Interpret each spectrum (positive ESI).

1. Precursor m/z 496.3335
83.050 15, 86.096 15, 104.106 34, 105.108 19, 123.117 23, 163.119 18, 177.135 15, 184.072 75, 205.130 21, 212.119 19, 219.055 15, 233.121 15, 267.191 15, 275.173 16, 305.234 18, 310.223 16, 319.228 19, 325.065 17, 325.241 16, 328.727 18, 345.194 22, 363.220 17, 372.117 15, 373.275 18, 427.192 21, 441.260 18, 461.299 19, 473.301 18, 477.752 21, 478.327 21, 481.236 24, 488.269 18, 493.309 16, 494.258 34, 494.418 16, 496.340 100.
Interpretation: Best ion formula, uncertain: C24H51NO7P+. A better scan would help confirm this. tR 5.9 min.

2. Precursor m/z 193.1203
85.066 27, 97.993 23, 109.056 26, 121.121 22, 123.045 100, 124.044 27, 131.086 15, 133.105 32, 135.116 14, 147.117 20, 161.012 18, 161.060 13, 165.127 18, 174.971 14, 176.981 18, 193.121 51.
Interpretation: Best ion formula, uncertain: C12H17O2+. A better scan would help confirm this. tR 4.5 min.

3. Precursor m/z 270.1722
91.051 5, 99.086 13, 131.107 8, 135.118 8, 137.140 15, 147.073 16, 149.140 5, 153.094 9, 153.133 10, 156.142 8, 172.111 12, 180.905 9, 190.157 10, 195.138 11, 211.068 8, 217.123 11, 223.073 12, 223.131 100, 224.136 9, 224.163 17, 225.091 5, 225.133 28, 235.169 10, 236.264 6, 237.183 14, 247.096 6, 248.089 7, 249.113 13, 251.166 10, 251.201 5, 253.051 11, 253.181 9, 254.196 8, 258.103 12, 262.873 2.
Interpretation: Small ions: 149.140 C5H17N4O+, 135.118 C10H15+. Ranked ion formulas (unconfirmed): C14H24NO4+ (score 0.17, explains 36%). tR 4.7 min.

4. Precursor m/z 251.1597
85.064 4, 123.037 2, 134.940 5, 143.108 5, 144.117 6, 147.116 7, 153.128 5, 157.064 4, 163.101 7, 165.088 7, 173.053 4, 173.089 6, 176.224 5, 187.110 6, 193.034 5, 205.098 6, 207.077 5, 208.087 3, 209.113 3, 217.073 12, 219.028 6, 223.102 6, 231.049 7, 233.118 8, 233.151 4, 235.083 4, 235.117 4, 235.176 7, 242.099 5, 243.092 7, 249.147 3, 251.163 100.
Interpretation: Neutral losses: H2O to 233.151, C3H6 to 209.113. tR 3.3 min.

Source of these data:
Instrument: maXis
Run details: method: reverse phase C18, positive ESI, Maxis Impact II; run type: blank
Study: Lululemon clothes study
